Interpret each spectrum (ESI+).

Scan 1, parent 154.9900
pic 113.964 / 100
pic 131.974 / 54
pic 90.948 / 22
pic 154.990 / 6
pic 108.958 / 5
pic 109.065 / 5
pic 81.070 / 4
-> Reads as inorganic or metal-containing ion. Confidence 0.80. Observed at 9.6 min.

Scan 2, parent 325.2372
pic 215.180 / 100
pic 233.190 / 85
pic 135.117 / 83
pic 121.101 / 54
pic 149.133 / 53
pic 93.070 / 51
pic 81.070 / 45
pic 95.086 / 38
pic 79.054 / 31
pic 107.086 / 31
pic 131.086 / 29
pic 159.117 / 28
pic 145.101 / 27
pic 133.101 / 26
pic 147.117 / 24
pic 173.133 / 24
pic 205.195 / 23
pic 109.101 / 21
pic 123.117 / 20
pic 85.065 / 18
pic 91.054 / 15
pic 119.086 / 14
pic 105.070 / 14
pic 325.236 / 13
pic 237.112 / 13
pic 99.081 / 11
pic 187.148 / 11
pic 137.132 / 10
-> Probably MG 16:3, C19H32O4, as [M+H]+. Confidence 0.88. Observed at 9.6 min.
Peaks: 79.054 C6H7+ | 81.070 C6H9+ | 85.065 C5H9O+ | 91.054 C7H7+ | 93.070 C7H9+ | 95.086 C7H11+ | 99.081 C6H11O+ | 105.070 C8H9+ | 107.086 C8H11+ | 109.101 C8H13+ | 119.086 C9H11+ | 121.101 C9H13+ | 123.117 C9H15+ | 131.086 C10H11+ | 133.101 C10H13+ | 135.117 C10H15+ | 137.132 C10H17+ | 147.117 C11H15+ | 149.133 C11H17+ | 159.117 C12H15+ | 173.133 C13H17+ | 205.195 C15H25+ | 215.180 C16H23+ | 233.190 C16H25O+ loss of C3H8O3 | 325.236 C19H33O4+ precursor

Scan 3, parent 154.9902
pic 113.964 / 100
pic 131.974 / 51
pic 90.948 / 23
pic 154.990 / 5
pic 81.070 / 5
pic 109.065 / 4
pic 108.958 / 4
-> Likely iron adduct ion: FeC4H7N2O+. Confidence 0.92. Observed at 9.7 min.

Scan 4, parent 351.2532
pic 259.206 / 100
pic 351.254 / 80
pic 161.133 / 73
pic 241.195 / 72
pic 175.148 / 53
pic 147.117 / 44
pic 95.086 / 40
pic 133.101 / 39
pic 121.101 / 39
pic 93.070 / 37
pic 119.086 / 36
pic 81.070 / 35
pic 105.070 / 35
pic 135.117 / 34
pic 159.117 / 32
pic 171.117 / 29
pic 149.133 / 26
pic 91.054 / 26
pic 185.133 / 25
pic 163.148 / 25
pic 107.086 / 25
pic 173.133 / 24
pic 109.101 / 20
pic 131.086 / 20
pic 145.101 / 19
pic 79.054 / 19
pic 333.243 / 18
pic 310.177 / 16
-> Probably MG 18:4, C21H34O4, as [M+H]+. Confidence 0.72. Observed at 9.8 min.
Peaks: 79.054 C6H7+ | 81.070 C6H9+ | 91.054 C7H7+ | 93.070 C7H9+ | 95.086 C7H11+ | 105.070 C8H9+ | 107.086 C8H11+ | 109.101 C8H13+ | 119.086 C9H11+ | 121.101 C9H13+ | 131.086 C10H11+ | 133.101 C10H13+ | 135.117 C10H15+ | 147.117 C11H15+ | 149.133 C11H17+ | 159.117 C12H15+ | 161.133 C12H17+ | 163.148 C12H19+ | 171.117 C13H15+ | 173.133 C13H17+ | 175.148 C13H19+ | 185.133 C14H17+ | 241.195 C18H25+ | 259.206 C18H27O+ loss of C3H8O3 | 333.243 C21H33O3+ loss of H2O | 351.254 C21H35O4+ precursor

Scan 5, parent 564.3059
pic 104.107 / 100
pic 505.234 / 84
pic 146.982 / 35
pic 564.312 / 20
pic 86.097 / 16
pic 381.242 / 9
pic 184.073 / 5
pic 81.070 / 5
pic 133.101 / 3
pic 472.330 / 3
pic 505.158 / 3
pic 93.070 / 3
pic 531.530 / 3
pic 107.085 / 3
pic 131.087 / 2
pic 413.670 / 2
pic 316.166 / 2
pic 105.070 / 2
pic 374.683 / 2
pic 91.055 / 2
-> Tentatively the lipid LPC 20:5 (C28H48NO7P, [M+Na]+). This scan alone may not settle the call. Confidence 0.50. Observed at 9.8 min.
Peaks: 81.070 C6H9+ | 86.097 C5H12N+ | 104.107 C5H14NO+ | 146.982 C2H5NaO4P+ | 381.242 C25H33O3+ | 505.234 C25H39NaO7P+ loss of C3H9N | 564.312 C28H48NNaO7P+ precursor

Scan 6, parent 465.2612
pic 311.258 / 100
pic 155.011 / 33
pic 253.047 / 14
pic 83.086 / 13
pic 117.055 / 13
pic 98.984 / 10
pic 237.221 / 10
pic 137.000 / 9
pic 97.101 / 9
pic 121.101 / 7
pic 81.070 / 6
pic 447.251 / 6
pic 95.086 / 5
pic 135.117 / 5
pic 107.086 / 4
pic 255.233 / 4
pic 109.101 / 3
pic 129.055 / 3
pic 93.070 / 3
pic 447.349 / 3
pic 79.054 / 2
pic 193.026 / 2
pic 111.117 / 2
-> Ion formula probably C22H42O8P+. Confidence 0.81. Observed at 9.8 min.
Peaks: 81.070 C6H9+ | 83.086 C6H11+ | 95.086 C7H11+ | 97.101 C7H13+ | 98.984 H4O4P+ | 117.055 C5H9O3+ | 121.101 C9H13+ | 135.117 C10H15+ | 137.000 C3H6O4P+ | 155.011 C3H8O5P+ | 237.221 C16H29O+ | 253.047 C8H14O7P+ | 311.258 C19H35O3+ | 447.251 C22H40O7P+ loss of H2O

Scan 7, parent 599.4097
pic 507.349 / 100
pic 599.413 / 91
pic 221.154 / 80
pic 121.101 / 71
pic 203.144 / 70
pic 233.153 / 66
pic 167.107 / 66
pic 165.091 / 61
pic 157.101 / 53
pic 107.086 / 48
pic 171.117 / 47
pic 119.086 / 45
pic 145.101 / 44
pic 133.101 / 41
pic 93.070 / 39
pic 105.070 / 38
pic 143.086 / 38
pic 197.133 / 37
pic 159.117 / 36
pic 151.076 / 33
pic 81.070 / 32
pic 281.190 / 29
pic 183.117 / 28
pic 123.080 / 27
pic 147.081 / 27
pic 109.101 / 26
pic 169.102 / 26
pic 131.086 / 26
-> The ion is C40H55O4+. Class: Prenol lipids. Confidence 0.99. Observed at 9.9 min.
Peaks: 81.070 C6H9+ | 93.070 C7H9+ | 105.070 C8H9+ | 107.086 C8H11+ | 109.101 C8H13+ | 119.086 C9H11+ | 121.101 C9H13+ | 123.080 C8H11O+ | 131.086 C10H11+ | 133.101 C10H13+ | 143.086 C11H11+ | 147.081 C10H11O+ | 151.076 C9H11O2+ | 159.117 C12H15+ | 165.091 C10H13O2+ | 167.107 C10H15O2+ | 169.102 C13H13+ | 171.117 C13H15+ | 183.117 C14H15+ | 197.133 C15H17+ | 203.144 C14H19O+ | 221.154 C14H21O2+ | 233.153 C15H21O2+ | 281.190 C20H25O+ | 599.413 C40H55O4+ precursor

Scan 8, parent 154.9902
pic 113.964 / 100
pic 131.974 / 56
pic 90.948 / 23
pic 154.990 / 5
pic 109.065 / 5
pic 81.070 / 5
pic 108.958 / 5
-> Reads as inorganic or metal-containing ion. Confidence 0.80. Observed at 9.9 min.

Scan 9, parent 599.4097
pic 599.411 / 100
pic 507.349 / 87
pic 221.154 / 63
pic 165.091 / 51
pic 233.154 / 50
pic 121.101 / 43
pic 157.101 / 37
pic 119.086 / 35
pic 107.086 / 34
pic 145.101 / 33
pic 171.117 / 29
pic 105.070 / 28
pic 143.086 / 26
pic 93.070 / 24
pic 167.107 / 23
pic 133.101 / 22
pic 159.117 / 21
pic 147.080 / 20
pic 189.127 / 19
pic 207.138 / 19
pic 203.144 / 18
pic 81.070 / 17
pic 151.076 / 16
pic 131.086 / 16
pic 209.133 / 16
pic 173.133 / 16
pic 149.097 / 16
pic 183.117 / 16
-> The ion is C40H55O4+. Class: Prenol lipids. Confidence 0.99. Observed at 10.0 min.
Peaks: 81.070 C6H9+ | 93.070 C7H9+ | 105.070 C8H9+ | 107.086 C8H11+ | 119.086 C9H11+ | 121.101 C9H13+ | 131.086 C10H11+ | 133.101 C10H13+ | 143.086 C11H11+ | 147.080 C10H11O+ | 149.097 C10H13O+ | 151.076 C9H11O2+ | 159.117 C12H15+ | 165.091 C10H13O2+ | 167.107 C10H15O2+ | 171.117 C13H15+ | 173.133 C13H17+ | 183.117 C14H15+ | 189.127 C13H17O+ | 203.144 C14H19O+ | 207.138 C13H19O2+ | 209.133 C16H17+ | 221.154 C14H21O2+ | 233.154 C15H21O2+ | 599.411 C40H55O4+ precursor

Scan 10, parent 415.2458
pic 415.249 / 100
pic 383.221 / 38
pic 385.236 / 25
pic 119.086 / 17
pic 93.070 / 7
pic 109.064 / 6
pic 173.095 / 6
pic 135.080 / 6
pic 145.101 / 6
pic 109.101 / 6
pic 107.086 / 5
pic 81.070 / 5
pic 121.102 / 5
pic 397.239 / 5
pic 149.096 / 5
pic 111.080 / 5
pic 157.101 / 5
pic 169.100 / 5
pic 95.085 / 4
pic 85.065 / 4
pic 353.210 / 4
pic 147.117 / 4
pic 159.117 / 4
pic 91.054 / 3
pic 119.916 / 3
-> Neutral losses: CH2O to 385.236, CH4O to 383.221. Fragments with one fitting formula: 159.117 C12H15+, 149.096 C10H13O+, 147.117 C11H15+, 135.080 C9H11O+, 121.102 C9H13+, 119.086 C9H11+, 111.080 C7H11O+, 109.101 C8H13+, 109.064 C7H9O+, 107.086 C8H11+, 95.085 C7H11+, 93.070 C7H9+, 91.054 C7H7+, 85.065 C5H9O+, 81.070 C6H9+. Observed at 10.0 min.

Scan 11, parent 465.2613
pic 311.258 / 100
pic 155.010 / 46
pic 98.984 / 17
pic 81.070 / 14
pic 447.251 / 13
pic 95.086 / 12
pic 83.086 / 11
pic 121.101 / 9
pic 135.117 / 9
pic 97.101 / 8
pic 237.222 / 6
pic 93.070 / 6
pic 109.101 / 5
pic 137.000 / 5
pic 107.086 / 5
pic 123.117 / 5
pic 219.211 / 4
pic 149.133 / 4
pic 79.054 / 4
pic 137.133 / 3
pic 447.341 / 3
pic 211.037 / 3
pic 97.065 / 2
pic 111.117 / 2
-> Ion formula probably C22H42O8P+. Confidence 0.81. Observed at 10.0 min.
Peaks: 81.070 C6H9+ | 83.086 C6H11+ | 93.070 C7H9+ | 95.086 C7H11+ | 97.101 C7H13+ | 98.984 H4O4P+ | 107.086 C8H11+ | 109.101 C8H13+ | 121.101 C9H13+ | 123.117 C9H15+ | 135.117 C10H15+ | 137.000 C3H6O4P+ | 155.010 C3H8O5P+ | 237.222 C16H29O+ | 311.258 C19H35O3+ | 447.251 C22H40O7P+ loss of H2O

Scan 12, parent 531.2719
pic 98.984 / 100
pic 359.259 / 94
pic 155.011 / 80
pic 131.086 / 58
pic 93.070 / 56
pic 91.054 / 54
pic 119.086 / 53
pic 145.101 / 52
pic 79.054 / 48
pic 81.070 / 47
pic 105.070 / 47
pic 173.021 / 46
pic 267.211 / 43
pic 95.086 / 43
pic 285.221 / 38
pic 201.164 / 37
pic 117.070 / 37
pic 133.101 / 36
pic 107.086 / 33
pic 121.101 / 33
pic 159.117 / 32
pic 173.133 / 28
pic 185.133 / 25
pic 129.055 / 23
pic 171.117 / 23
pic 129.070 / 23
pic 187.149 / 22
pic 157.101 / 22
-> Tentatively the lipid LPG 20:5 (C26H43O9P, [M+H]+). Confidence 0.59. Observed at 10.0 min.
Peaks: 79.054 C6H7+ | 81.070 C6H9+ | 91.054 C7H7+ | 93.070 C7H9+ | 95.086 C7H11+ | 98.984 H4O4P+ | 105.070 C8H9+ | 107.086 C8H11+ | 117.070 C9H9+ | 119.086 C9H11+ | 121.101 C9H13+ | 129.055 C6H9O3+ | 129.070 C10H9+ | 131.086 C10H11+ | 133.101 C10H13+ | 155.011 C3H8O5P+ | 159.117 C12H15+ | 171.117 C13H15+ | 173.021 C3H10O6P+ | 173.133 C13H17+ | 185.133 C14H17+ | 187.149 C14H19+ | 201.164 C15H21+ | 267.211 C20H27+ | 285.221 C20H29O+ | 359.259 C23H35O3+

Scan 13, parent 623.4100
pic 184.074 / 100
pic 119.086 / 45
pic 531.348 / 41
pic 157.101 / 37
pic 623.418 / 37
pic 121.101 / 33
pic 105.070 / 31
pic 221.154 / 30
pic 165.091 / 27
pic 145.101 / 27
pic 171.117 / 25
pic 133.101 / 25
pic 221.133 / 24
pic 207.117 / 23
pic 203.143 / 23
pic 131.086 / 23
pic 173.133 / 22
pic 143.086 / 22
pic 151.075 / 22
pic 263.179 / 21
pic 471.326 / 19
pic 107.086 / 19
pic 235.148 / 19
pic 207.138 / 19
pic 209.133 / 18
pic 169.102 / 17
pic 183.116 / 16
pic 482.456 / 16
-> Formula candidates: C42H55O4+ (100% of fragment height). If right, neutral C42H54O4, [M+H]+. If C42H55O4+: assigned ions: 531.348 C35H47O4+, 471.326 C33H43O2+, 263.179 C20H23+, 235.148 C18H19+, 221.154 C14H21O2+, 221.133 C17H17+, 209.133 C16H17+, 207.138 C13H19O2+, 207.117 C16H15+, 203.143 C14H19O+, 183.116 C14H15+, 173.133 C13H17+, 171.117 C13H15+, 169.102 C13H13+, 165.091 C10H13O2+, 151.075 C9H11O2+, 143.086 C11H11+, 133.101 C10H13+, 131.086 C10H11+, 121.101 C9H13+, 119.086 C9H11+, 107.086 C8H11+, 105.070 C8H9+. Observed at 10.1 min.

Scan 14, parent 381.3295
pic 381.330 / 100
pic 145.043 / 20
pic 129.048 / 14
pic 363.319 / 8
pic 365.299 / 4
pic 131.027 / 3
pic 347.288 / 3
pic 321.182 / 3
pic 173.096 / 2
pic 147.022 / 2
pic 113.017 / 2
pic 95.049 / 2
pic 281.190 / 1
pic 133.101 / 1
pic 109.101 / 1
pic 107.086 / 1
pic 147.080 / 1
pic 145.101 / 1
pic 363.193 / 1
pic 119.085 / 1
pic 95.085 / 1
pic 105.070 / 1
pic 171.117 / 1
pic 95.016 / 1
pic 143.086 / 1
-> Neutral losses: H2O to 363.319. Fragments with one fitting formula: 133.101 C10H13+, 95.049 C6H7O+. Observed at 10.2 min.

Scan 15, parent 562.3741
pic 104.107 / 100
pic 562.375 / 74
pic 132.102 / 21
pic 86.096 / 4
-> [M+H]+ of C32H51NO7; a weak lead is LDGCC 22:6, CCC=CCC=CCC=CCC=CCC=CCC=CCCC(=O)OCC(O)COC(OCC[N+](C)(C)C)C(=O)[O-] or something close to it. Class: Glycerolipids. Confidence 0.67. Observed at 10.2 min.
Structure candidates for C32H51NO7 [M+H]+, most likely first: LDGCC 22:6, CCC=CCC=CCC=CCC=CCC=CCC=CCCC(=O)OCC(O)COC(OCC[N+](C)(C)C)C(=O)[O-] 0.67 | CCC=CCC=CCC=CCC=CCC=CCC=CCCC(=O)OC(CO)COC(OCC[N+](C)(C)C)C(=O)[O-] (in silico) 0.03 | something else 0.30
Peaks: 104.107 C5H14NO+ | 132.102 C6H14NO2+ | 562.375 C32H52NO7+ precursor

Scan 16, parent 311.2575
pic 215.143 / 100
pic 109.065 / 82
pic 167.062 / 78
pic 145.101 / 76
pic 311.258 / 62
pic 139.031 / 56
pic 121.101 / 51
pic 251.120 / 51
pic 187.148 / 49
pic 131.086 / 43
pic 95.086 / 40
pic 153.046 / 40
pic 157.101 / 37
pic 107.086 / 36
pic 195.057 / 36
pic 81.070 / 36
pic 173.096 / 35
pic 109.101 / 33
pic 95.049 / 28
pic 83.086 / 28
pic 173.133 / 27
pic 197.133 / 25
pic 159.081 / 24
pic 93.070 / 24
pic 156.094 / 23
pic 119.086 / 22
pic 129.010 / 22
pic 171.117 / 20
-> Ion formula probably C19H35O3+. This scan alone may not settle the call. Confidence 0.77. Observed at 10.2 min.
Peaks: 81.070 C6H9+ | 83.086 C6H11+ | 93.070 C7H9+ | 95.049 C6H7O+ | 95.086 C7H11+ | 107.086 C8H11+ | 109.065 C7H9O+ | 109.101 C8H13+ | 119.086 C9H11+ | 121.101 C9H13+ | 131.086 C10H11+ | 171.117 C13H15+ | 311.258 C19H35O3+ precursor

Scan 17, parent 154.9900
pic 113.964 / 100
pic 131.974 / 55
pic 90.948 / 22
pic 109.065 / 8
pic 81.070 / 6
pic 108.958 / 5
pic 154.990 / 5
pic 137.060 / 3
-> Likely iron adduct ion: FeC4H7N2O+. Confidence 0.91. Observed at 10.3 min.

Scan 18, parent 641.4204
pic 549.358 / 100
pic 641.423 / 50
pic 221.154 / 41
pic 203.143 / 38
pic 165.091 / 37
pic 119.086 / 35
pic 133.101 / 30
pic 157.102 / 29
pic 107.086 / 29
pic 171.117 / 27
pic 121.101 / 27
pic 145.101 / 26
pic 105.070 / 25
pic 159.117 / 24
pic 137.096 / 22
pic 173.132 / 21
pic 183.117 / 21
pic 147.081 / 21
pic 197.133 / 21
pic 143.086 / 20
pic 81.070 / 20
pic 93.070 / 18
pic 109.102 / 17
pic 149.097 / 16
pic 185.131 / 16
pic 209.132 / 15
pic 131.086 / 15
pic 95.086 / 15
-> The ion is C42H57O5+. Confidence 0.95. Observed at 10.3 min.
Structure candidates for C42H58O6 [M+H-H2O]+, most likely first: Fucoxanthin, CC(=O)OC1CC(C)(C)C(=C=CC(C)=CC=CC(C)=CC=CC=C(C)C=CC=C(C)C(=O)CC23OC2(C)CC(O)CC3(C)C)C(C)(O)C1 0.23 | something else 0.77
Peaks: 81.070 C6H9+ | 93.070 C7H9+ | 95.086 C7H11+ | 105.070 C8H9+ | 107.086 C8H11+ | 109.102 C8H13+ | 119.086 C9H11+ | 121.101 C9H13+ | 131.086 C10H11+ | 133.101 C10H13+ | 137.096 C9H13O+ | 143.086 C11H11+ | 147.081 C10H11O+ | 149.097 C10H13O+ | 159.117 C12H15+ | 165.091 C10H13O2+ | 171.117 C13H15+ | 173.132 C13H17+ | 183.117 C14H15+ | 197.133 C15H17+ | 203.143 C14H19O+ | 209.132 C16H17+ | 221.154 C14H21O2+ | 549.358 C35H49O5+ loss of C7H8 | 641.423 C42H57O5+ precursor

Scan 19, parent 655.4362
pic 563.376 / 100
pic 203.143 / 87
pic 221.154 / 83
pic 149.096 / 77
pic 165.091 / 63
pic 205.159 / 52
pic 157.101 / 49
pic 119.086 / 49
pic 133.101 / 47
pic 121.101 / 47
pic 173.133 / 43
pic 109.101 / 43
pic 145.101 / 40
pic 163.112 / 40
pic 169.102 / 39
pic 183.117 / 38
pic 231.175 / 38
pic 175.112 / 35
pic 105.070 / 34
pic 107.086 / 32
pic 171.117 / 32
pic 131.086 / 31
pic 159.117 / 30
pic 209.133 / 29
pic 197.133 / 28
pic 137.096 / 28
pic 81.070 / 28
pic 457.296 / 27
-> Ion formula probably C43H59O5+. Confidence 0.58. Observed at 10.3 min.
Peaks: 81.070 C6H9+ | 105.070 C8H9+ | 107.086 C8H11+ | 109.101 C8H13+ | 119.086 C9H11+ | 121.101 C9H13+ | 131.086 C10H11+ | 133.101 C10H13+ | 137.096 C9H13O+ | 149.096 C10H13O+ | 159.117 C12H15+ | 163.112 C11H15O+ | 165.091 C10H13O2+ | 169.102 C13H13+ | 171.117 C13H15+ | 173.133 C13H17+ | 175.112 C12H15O+ | 183.117 C14H15+ | 197.133 C15H17+ | 203.143 C14H19O+ | 205.159 C14H21O+ | 209.133 C16H17+ | 221.154 C14H21O2+ | 231.175 C16H23O+ | 457.296 C28H41O5+

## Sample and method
Source given for the study: environmental samples
MS platform: Q Exactive
Preparation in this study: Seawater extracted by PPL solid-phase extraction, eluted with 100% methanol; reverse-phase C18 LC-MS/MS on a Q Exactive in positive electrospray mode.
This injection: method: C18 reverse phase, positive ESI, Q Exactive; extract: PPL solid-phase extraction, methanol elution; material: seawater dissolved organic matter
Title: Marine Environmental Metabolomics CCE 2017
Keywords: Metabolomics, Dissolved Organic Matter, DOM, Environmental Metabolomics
